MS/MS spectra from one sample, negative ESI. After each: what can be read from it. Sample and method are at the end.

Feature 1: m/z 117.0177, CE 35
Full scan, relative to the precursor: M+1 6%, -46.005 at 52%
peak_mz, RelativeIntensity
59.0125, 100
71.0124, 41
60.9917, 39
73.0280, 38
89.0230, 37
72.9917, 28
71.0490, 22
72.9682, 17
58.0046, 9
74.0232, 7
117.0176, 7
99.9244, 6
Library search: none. Formula: undetermined. Precursor loses CO to 89.0230, CO2 to 73.0280, CH2O2 to 71.0124. Elutes at 256 s.

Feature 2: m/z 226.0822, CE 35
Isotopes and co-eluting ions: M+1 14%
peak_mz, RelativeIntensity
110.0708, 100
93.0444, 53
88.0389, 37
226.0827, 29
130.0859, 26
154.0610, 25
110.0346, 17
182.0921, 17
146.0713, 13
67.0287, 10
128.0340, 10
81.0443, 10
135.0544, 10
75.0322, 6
Ion C9H12N3O4-, likely [M-H]- of C9H13N3O4; structure open. Elutes at 260 s.

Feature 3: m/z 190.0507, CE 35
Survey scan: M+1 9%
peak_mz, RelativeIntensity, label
190.0505, 100, C10H8NO3- precursor
118.0294, 24, C7H4NO- (C3H4O2 lost)
115.0193, 23, 
129.0178, 10, 
71.0123, 4, 
85.0280, 4, 
144.0440, 4, 
57.0332, 3, 
146.0445, 3, 
67.0174, 2, 
74.0227, 2, 
102.0546, 2, 
118.0641, 1, 
116.0225, 1, 
Tentative composition C10H8NO3-. Elutes at 266 s.

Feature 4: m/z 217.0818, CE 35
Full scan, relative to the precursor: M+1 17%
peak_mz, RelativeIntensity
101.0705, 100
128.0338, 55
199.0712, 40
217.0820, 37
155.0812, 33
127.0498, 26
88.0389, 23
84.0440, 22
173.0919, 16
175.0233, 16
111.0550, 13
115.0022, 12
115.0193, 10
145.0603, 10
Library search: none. Formula: undetermined. Precursor loses H2O to 199.0712, CO2 to 173.0919, C5H7NO3 to 88.0389. Elutes at 266 s.

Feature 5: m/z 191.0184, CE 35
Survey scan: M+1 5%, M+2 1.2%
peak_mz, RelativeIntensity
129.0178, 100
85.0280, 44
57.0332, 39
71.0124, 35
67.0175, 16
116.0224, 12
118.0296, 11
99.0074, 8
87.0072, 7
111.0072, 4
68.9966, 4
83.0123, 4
Composition C6H7O7-; not identified further. Much of the strong signal is not assigned to this ion. Elutes at 267 s.

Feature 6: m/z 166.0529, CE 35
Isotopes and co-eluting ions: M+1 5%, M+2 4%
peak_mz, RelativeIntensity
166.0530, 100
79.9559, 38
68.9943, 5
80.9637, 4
Likely inorganic or metal-containing ion. A better scan would help confirm this. Elutes at 269 s.

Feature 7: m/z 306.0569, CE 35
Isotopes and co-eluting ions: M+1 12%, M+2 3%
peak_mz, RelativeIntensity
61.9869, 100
Likely inorganic or metal-containing ion. A better scan would help confirm this. Elutes at 270 s.

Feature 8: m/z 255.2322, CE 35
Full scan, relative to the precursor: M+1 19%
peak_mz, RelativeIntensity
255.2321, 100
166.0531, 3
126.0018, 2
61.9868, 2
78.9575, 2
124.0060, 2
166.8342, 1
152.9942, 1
Tentative composition C16H31O2-. Elutes at 279 s.

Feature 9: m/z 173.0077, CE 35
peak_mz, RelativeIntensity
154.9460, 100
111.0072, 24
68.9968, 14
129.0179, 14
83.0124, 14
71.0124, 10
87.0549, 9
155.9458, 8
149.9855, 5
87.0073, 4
Tentative composition C6H5O6-. The call may need more than this one scan. Much of the strong signal is not assigned to this ion. The spectrum may be mixed. Elutes at 279 s.

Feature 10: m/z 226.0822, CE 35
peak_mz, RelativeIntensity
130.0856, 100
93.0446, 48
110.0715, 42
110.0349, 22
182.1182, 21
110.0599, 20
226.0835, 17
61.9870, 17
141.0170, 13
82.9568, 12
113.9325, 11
Tentative composition C9H12N3O4-. A better scan would help confirm this. The spectrum may be mixed. Elutes at 285 s.

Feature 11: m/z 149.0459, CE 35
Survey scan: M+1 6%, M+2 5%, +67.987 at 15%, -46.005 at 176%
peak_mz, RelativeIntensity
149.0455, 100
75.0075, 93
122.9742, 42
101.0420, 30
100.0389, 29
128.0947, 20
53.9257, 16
Tentative composition C5H9O5-. A better scan would help confirm this. Elutes at 285 s.

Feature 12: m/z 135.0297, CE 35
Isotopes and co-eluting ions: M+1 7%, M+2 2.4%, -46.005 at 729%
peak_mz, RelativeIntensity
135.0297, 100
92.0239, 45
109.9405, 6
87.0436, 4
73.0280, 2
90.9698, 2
Tentative composition C4H7O5-. Another ion of the same compound would help confirm this. Elutes at 288 s.

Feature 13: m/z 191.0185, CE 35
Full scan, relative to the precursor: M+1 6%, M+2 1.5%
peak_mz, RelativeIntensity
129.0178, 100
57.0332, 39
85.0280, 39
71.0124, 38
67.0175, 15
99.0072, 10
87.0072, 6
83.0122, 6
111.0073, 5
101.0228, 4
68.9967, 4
Composition C6H7O7-; not identified further. Elutes at 291 s.

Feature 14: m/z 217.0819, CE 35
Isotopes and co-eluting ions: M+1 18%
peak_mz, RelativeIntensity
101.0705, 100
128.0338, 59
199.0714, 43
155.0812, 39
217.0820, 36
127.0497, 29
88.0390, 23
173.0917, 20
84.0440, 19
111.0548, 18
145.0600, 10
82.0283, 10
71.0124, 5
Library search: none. Formula: undetermined. Precursor loses H2O to 199.0714, CO2 to 173.0917, C5H7NO3 to 88.0390. Elutes at 291 s.

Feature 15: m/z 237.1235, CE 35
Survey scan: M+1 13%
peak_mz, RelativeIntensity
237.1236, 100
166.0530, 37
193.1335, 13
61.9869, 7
Tentative composition C12H17N2O3-. A better scan would help confirm this. Elutes at 292 s.

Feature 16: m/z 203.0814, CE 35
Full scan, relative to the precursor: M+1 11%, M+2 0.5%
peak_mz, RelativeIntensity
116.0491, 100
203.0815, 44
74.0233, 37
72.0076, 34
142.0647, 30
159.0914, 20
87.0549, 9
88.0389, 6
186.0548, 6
Tentative composition C11H11N2O2-. The call may need more than this one scan. Elutes at 298 s.

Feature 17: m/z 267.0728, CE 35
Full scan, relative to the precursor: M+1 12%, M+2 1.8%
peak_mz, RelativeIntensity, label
135.0298, 100, C4H7O5- (C6H4N4 lost)
267.0728, 16, C10H11N4O5- precursor
Ion C10H11N4O5-, likely [M-H]- of C10H12N4O5; structure open. A better scan would help confirm this. Elutes at 298 s.
Ranked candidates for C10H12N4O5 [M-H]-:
- Inosine, O=c1nc[nH]c2c1ncn2C1OC(CO)C(O)C1O: 0.29
- Allopurinol riboside, OCC1OC(n2ncc3c(O)ncnc32)C(O)C1O: 0.11
- not listed: 0.60

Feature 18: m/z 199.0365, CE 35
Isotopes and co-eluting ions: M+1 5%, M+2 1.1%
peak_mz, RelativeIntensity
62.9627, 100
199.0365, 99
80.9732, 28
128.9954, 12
Tentative composition C5H12O6P-. Elutes at 301 s.

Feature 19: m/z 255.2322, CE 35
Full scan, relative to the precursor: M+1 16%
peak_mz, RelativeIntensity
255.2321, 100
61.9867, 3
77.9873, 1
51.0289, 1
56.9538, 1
Composition C16H31O2-; not identified further. Elutes at 304 s.

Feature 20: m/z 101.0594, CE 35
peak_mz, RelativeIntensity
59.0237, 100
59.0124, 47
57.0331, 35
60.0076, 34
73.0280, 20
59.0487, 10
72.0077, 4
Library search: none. Formula: undetermined. Precursor loses C3H6 to 59.0124. The spectrum may be mixed. Elutes at 304 s.

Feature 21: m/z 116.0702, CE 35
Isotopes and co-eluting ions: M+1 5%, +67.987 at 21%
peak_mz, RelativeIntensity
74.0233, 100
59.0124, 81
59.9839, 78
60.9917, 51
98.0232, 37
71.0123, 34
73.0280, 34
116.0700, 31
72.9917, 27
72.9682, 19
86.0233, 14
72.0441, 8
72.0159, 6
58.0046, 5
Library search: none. Formula: undetermined. Precursor loses C3H6 to 74.0233, C2H7N to 71.0123. Elutes at 307 s.

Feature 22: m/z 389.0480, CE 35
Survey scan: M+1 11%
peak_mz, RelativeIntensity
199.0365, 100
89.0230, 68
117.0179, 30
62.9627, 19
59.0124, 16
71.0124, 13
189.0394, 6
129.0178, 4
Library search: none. Tentative formulas, best first: C12H14N4O9P-, score 0.11. Elutes at 313 s.

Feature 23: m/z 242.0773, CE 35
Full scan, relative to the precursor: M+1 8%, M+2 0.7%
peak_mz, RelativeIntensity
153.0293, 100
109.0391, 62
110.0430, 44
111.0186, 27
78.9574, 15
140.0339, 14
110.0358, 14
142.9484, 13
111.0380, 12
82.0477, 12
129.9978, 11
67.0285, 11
Ion C9H12N3O5-, likely [M-H]- of C9H13N3O5; structure open. Elutes at 316 s.

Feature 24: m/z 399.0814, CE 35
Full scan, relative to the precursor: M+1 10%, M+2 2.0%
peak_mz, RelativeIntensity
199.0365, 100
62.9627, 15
Possibly a dimer of the ion at 199.0365. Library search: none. Tentative formulas, best first: C11H19N4O10S-, score 0.20. Elutes at 316 s.

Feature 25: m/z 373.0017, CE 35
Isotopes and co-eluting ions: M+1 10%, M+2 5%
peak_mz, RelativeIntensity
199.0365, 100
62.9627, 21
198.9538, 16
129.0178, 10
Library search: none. Formula: undetermined. Elutes at 316 s.

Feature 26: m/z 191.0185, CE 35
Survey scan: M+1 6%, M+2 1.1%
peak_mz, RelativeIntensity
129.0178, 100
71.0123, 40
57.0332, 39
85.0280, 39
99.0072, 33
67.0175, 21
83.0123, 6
Composition C6H7O7-; not identified further. Much of the strong signal is not assigned to this ion. Elutes at 319 s.

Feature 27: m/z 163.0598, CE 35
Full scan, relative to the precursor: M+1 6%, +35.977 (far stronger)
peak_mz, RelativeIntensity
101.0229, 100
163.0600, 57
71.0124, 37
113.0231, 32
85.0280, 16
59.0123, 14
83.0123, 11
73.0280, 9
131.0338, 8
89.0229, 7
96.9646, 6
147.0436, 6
Composition C6H11O5-; not identified further. Elutes at 323 s.

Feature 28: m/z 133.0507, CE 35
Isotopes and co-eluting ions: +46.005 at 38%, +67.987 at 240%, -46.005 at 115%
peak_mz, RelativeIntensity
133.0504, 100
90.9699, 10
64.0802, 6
Tentative composition C5H9O4-. A better scan would help confirm this. Elutes at 323 s.

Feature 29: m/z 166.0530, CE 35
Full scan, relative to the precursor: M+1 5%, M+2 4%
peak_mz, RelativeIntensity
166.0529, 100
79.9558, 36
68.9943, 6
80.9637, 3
Likely inorganic or metal-containing ion. A better scan would help confirm this. Elutes at 323 s.

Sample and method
Organism or sample type: Mus musculus
MS platform: Thermo Q Exactive Orbitrap
Time: embryonic day 15
Material: fetal brain
Genotype: Akita diabetic dam
Health: diabetic pregnancy (hyperglycemic)
Treatment: 13C-glucose infusion of dam for 3 hours
Sample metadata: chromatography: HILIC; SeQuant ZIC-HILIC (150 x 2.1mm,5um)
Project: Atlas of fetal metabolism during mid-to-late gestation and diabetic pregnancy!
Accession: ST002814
